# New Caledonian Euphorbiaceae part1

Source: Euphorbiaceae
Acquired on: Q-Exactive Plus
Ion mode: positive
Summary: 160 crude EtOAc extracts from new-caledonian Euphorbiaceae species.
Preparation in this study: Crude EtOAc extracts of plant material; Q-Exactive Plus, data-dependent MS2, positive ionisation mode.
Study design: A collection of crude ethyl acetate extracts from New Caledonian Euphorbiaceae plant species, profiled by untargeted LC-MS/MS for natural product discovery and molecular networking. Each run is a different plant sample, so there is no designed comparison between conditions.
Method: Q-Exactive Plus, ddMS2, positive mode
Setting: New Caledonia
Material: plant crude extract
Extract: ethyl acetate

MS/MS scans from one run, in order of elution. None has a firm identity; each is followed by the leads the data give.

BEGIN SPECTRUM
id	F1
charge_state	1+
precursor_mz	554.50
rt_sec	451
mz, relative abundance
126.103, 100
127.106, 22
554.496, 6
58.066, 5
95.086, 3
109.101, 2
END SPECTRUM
Fragments with one fitting formula: 58.066 C3H8N+. No confident formula. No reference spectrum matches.

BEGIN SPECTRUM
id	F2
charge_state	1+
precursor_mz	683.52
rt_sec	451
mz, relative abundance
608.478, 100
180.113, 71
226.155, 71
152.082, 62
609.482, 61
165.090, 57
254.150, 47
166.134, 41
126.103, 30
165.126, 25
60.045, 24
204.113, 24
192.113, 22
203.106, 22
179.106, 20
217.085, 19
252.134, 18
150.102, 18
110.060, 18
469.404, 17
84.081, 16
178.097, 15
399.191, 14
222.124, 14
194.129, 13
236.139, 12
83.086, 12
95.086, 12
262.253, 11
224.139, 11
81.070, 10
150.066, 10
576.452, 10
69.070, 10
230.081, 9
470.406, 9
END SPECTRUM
Fragments with one fitting formula: 166.134 C9H16N3+, 152.082 C7H10N3O+, 150.102 C8H12N3+, 110.060 C6H8NO+, 95.086 C7H11+, 84.081 C5H10N+, 83.086 C6H11+, 81.070 C6H9+, 69.070 C5H9+, 60.045 C2H6NO+. No confident formula. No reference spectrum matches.

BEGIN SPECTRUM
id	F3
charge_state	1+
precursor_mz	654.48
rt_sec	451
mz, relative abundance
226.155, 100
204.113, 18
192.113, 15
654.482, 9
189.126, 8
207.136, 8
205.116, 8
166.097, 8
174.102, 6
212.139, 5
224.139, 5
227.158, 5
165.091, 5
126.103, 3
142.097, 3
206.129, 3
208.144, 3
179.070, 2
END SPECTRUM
Fragments with one fitting formula: 174.102 C10H12N3+, 166.097 C8H12N3O+. No confident formula. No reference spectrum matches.
